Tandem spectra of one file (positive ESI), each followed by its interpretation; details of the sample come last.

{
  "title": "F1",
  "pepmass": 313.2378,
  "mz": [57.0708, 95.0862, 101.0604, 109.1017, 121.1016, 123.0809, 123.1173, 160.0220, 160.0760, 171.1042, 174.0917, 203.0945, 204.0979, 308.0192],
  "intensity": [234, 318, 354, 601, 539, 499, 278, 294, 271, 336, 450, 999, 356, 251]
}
C18H33O4+; most likely C18H32O4 as [M+H]+. No structure assigned. (p = 0.73). Observed at 1402 s.
Fragment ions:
- 123.1173 C9H15+
- 123.0809 C8H11O+
- 121.1016 C9H13+
- 109.1017 C8H13+
- 101.0604 C5H9O2+
- 95.0862 C7H11+
- 57.0708 C4H9+

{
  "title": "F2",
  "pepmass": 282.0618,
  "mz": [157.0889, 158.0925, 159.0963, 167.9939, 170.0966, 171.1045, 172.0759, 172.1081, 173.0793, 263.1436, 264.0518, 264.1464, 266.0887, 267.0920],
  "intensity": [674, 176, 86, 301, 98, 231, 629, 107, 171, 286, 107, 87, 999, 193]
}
Precursor loses H2O to 264.0518. No confident formula. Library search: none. Observed at 1402 s.

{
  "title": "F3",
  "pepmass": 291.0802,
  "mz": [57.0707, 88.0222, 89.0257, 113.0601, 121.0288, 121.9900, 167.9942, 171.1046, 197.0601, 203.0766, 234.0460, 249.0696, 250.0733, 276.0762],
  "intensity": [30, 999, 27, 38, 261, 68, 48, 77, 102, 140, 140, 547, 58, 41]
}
Precursor loses C2H2O to 249.0696. Formula candidates: C14H15N2O3S+ (score 0.86, explains 74%). Top candidate: [M+H]+ of C14H14N2O3S. Under C14H15N2O3S+: peaks explained: 249.0696 C12H13N2O2S+, 197.0601 C13H9O2+, 121.0288 C7H5O2+, 88.0222 C3H6NS+. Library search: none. Observed at 1402 s.

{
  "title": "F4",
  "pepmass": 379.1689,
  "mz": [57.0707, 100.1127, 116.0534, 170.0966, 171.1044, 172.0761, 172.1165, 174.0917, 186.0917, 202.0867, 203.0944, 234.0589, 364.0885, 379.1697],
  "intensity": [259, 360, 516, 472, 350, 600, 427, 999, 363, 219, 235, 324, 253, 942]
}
Best ion formula, uncertain: C19H27N2O4S+. (p = 0.59). Observed at 1402 s.
Fragment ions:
- 379.1697 C19H27N2O4S+ precursor
- 234.0589 C12H12NO2S+
- 203.0944 C12H13NO2+•
- 202.0867 C12H12NO2+
- 186.0917 C12H12NO+
- 172.1165 C9H18NS+
- 172.0761 C11H10NO+
- 116.0534 C5H10NS+
- 100.1127 C6H14N+
- 57.0707 C4H9+

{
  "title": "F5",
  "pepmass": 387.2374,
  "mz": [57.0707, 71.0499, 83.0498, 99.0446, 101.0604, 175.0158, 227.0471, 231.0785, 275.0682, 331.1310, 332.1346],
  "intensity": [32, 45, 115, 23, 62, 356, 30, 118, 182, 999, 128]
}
Small ions: 101.0604 C5H9O2+, 83.0498 C5H7O+. No confident formula. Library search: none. Observed at 1402 s.

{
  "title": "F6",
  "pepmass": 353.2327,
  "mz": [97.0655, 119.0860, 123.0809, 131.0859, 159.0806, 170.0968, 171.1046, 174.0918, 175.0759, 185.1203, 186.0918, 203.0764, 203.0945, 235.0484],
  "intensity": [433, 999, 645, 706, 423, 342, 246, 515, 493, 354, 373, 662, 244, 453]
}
C20H33O5+; most likely C20H32O5 as [M+H]+. No structure assigned. (p = 0.80). Observed at 1402 s.
Fragment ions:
- 175.0759 C11H11O2+
- 159.0806 C11H11O+
- 131.0859 C10H11+
- 123.0809 C8H11O+
- 119.0860 C9H11+
- 97.0655 C6H9O+

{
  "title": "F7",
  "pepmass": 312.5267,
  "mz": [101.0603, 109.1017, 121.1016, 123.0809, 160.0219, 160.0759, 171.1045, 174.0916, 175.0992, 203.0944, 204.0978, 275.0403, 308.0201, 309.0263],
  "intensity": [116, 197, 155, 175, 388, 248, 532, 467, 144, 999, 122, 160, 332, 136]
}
Small ions: 109.1017 C8H13+, 101.0603 C5H9O2+. No confident formula. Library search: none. Observed at 1403 s.

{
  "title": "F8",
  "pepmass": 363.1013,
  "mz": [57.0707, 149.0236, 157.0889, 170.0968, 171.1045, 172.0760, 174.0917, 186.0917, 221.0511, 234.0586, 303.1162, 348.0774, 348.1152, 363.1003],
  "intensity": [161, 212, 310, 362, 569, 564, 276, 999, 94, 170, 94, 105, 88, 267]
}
Precursor loses C5H7NO3 to 234.0586. Formula candidates: C17H19N2O5S+ (score 0.67, explains 78%). Top candidate: [M+H]+ of C17H18N2O5S. Under C17H19N2O5S+: fragment formulas: 234.0586 C12H12NO2S+, 186.0917 C12H12NO+, 172.0760 C11H10NO+, 149.0236 C8H5O3+, 57.0707 C4H9+. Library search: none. Observed at 1403 s.

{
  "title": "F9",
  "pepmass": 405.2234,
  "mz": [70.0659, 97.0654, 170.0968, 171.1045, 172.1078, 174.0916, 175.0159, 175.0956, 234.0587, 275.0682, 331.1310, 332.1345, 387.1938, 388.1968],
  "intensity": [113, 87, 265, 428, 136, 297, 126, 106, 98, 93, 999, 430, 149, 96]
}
Small ions: 97.0654 C6H9O+, 70.0659 C4H8N+. No confident formula. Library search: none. Observed at 1403 s.

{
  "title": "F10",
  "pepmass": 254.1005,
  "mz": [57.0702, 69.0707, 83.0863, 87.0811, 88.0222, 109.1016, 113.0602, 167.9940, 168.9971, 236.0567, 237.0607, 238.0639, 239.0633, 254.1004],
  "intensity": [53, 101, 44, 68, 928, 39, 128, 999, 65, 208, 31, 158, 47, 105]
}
Small ions: 113.0602 C6H9O2+, 87.0811 C5H11O+, 69.0707 C5H9+, 57.0702 C4H9+. No confident formula. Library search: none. Observed at 1403 s.

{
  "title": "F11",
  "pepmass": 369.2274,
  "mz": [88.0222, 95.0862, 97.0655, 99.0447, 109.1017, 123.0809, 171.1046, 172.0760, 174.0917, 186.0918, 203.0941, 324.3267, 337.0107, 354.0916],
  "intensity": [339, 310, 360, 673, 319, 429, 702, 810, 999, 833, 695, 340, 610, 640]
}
Best ion formula, uncertain: C20H33O6+. Much of the strong signal is not assigned to this ion. Observed at 1403 s.

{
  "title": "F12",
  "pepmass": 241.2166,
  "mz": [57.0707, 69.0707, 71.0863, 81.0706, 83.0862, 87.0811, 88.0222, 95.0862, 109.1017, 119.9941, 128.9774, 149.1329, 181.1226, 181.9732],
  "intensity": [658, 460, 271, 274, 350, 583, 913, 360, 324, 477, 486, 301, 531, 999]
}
Best ion formula, uncertain: C15H29O2+. (p = 0.85). Observed at 1404 s.
Fragment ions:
- 109.1017 C8H13+
- 95.0862 C7H11+
- 87.0811 C5H11O+
- 83.0862 C6H11+
- 81.0706 C6H9+
- 71.0863 C5H11+
- 69.0707 C5H9+
- 57.0707 C4H9+

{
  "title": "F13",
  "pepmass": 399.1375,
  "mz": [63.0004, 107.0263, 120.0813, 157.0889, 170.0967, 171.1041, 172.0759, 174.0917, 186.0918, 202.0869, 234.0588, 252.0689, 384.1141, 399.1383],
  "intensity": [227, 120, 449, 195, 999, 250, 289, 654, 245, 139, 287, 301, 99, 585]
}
Tentatively CN(C)c1cccc2c(S(=O)(=O)NC(Cc3ccccc3)C(=O)O)cccc12 (C21H22N2O4S, [M+H]+). (p = 0.54). Observed at 1404 s.
Possible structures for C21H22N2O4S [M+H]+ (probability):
- CN(C)c1cccc2c(S(=O)(=O)NC(Cc3ccccc3)C(=O)O)cccc12 (0.54)
- other (0.46)
Fragment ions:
- 399.1383 C21H23N2O4S+ precursor
- 234.0588 C12H12NO2S+
- 202.0869 C12H12NO2+
- 186.0918 C12H12NO+
- 172.0759 C11H10NO+
- 157.0889 C11H11N+•
- 120.0813 C8H10N+

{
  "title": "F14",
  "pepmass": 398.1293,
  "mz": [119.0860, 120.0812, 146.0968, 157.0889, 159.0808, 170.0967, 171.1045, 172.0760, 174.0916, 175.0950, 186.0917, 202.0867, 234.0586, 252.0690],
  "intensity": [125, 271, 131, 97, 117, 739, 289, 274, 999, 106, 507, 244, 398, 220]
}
Small ions: 146.0968 C10H12N+, 120.0812 C8H10N+, 119.0860 C9H11+. Often a marker: 120.0812 (phenylalanine immonium); isomers are possible. No confident formula. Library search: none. Observed at 1404 s.

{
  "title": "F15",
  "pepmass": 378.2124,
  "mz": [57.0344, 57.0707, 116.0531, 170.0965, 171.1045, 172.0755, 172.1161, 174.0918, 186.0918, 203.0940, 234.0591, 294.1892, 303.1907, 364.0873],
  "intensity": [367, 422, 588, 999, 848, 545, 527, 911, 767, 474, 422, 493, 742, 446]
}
Best ion formula, uncertain: C17H32NO8+. A better scan would help confirm this. (p = 0.81). Observed at 1404 s.
Fragment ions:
- 186.0918 C12H12NO+
- 57.0707 C4H9+
- 57.0344 C3H5O+

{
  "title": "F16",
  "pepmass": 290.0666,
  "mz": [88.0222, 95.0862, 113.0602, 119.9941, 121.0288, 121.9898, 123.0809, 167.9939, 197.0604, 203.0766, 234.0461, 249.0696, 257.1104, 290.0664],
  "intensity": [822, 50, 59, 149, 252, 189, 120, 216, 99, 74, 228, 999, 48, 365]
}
No confident formula. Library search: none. Observed at 1404 s.

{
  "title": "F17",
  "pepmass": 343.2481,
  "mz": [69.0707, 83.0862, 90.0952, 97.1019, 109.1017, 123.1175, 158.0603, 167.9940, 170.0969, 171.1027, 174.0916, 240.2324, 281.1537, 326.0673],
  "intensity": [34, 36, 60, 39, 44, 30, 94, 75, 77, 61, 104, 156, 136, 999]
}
No confident formula. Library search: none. Observed at 1404 s.

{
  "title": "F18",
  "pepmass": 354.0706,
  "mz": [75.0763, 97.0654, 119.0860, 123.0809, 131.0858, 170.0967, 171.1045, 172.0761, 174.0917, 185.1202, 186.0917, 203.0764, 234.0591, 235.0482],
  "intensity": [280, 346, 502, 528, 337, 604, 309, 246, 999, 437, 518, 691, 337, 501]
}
Likely calcium adduct ion: CaC17H18N2O2S+. (p = 0.51). Observed at 1404 s.

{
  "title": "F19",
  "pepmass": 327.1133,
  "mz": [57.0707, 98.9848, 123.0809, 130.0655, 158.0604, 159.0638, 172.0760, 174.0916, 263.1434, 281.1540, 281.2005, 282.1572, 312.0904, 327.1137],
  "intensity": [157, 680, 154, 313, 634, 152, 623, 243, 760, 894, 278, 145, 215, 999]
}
Small ions: 130.0655 C9H8N+, 123.0809 C8H11O+, 57.0707 C4H9+. Often a marker: 130.0655 (indole methylene); isomers are possible. No confident formula. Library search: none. Observed at 1405 s.

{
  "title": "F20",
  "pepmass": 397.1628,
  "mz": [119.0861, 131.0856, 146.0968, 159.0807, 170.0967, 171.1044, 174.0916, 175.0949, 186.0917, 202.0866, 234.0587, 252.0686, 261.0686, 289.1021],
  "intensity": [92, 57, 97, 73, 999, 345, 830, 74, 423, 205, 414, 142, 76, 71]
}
Small ions: 146.0968 C10H12N+, 131.0856 C10H11+, 119.0861 C9H11+. No confident formula. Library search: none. Observed at 1405 s.

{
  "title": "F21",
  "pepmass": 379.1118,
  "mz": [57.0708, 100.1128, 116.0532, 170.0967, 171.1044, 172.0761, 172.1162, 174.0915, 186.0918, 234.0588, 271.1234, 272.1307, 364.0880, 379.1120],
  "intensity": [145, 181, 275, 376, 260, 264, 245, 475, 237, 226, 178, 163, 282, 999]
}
Formula candidates: C21H19N2O3S+ (score 0.76, explains 100%). Top candidate: [M+H]+ of C21H18N2O3S. Under C21H19N2O3S+: main product ions: 271.1234 C19H15N2+, 234.0588 C12H12NO2S+, 186.0918 C12H12NO+, 172.0761 C11H10NO+, 116.0532 C5H10NS+, 57.0708 C4H9+. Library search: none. Observed at 1405 s.

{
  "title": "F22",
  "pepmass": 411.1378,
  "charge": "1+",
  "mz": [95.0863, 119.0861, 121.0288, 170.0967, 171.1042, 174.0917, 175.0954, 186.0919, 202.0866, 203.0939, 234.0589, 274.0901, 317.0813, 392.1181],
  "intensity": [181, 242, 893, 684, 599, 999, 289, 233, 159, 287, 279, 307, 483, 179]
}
Small ions: 119.0861 C9H11+, 95.0863 C7H11+. No confident formula. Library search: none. Observed at 1405 s.

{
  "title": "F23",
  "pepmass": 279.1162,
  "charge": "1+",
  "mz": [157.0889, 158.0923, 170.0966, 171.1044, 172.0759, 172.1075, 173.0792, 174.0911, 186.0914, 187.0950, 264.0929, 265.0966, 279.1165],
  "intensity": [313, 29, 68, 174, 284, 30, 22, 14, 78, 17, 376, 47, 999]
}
[M+H]+ of C14H18N2O2S; a weak lead is 5-(dimethylamino)-N,N-dimethylnaphthalene-1-sulfonamide, CN(C)c1cccc2c(S(=O)(=O)N(C)C)cccc12 or something close to it. Class: Naphthalenes. (p = 0.51). Observed at 1406 s.
Possible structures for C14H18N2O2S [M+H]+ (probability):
- 5-(dimethylamino)-N,N-dimethylnaphthalene-1-sulfonamide, CN(C)c1cccc2c(S(=O)(=O)N(C)C)cccc12 (0.18)
- 5-(dimethylamino)-N-ethylnaphthalene-1-sulfonamide, CCNS(=O)(=O)c1cccc2c(N(C)C)cccc12 (0.18)
- other (0.64)
Fragment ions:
- 279.1165 C14H19N2O2S+ precursor
- 264.0929 C13H16N2O2S+•
- 186.0914 C12H12NO+ (loss of C2H7NOS)
- 172.0759 C11H10NO+
- 157.0889 C11H11N+•

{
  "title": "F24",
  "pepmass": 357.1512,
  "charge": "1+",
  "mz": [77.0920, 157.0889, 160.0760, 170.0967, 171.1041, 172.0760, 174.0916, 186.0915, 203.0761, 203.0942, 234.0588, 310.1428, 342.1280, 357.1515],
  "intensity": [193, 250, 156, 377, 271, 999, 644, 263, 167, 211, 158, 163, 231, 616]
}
No confident formula. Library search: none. Observed at 1406 s.

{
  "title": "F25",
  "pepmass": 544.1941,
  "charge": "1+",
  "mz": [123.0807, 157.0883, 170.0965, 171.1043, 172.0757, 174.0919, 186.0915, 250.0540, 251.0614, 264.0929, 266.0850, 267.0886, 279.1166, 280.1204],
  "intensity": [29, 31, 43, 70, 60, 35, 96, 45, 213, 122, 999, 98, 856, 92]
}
Best ion formula, uncertain: C27H34N3O5S2+. (p = 0.54). Observed at 1406 s.
Fragment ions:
- 279.1166 C14H19N2O2S+
- 250.0540 C12H12NO3S+
- 186.0915 C12H12NO+
- 172.0757 C11H10NO+

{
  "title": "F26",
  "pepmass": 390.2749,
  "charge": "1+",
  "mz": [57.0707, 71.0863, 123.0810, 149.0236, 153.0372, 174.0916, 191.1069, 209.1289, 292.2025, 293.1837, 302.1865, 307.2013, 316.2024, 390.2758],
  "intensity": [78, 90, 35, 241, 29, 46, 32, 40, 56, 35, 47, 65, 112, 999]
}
Small ions: 123.0810 C8H11O+, 71.0863 C5H11+, 57.0707 C4H9+. Formula candidates: C22H36N3O3+ (score 0.46, explains 66%). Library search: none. Observed at 1406 s.

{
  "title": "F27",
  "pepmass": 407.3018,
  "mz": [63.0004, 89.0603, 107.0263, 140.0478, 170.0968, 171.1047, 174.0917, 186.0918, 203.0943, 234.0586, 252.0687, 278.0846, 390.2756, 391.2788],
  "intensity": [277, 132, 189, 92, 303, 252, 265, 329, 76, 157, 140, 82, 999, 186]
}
Precursor loses NH3 to 390.2756. Formula candidates: C22H39N4O3+ (score 0.88, explains 60%). Top candidate: [M+H]+ of C22H38N4O3. Under C22H39N4O3+: fragments: 390.2756 C22H36N3O3+, 203.0943 C10H11N4O+, 186.0918 C12H12NO+. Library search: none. Observed at 1407 s.

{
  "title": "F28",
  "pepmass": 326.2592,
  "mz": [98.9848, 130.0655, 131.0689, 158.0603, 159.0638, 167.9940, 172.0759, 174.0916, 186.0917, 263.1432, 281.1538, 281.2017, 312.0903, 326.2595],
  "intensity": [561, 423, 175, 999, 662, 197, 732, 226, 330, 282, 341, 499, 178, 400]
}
Precursor loses C2H7N to 281.2017. Small ions: 130.0655 C9H8N+. Often a marker: 130.0655 (indole methylene); isomers are possible. No confident formula. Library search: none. Observed at 1407 s.

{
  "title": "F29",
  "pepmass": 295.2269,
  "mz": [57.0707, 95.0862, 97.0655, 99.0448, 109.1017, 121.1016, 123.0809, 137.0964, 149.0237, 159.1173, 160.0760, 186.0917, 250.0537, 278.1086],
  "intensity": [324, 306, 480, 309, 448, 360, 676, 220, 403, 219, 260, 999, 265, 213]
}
Best ion formula, uncertain: C18H31O3+. (p = 0.86). Observed at 1407 s.
Fragment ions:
- 159.1173 C12H15+
- 137.0964 C9H13O+
- 123.0809 C8H11O+
- 121.1016 C9H13+
- 109.1017 C8H13+
- 99.0448 C5H7O2+
- 97.0655 C6H9O+
- 95.0862 C7H11+
- 57.0707 C4H9+

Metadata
Source given for the study: environmental samples
Study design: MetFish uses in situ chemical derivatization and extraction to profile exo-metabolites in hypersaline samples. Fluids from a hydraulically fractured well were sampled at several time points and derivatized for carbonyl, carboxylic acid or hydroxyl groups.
Method: amino acid targeted analysis
Material: fracking fluid
Data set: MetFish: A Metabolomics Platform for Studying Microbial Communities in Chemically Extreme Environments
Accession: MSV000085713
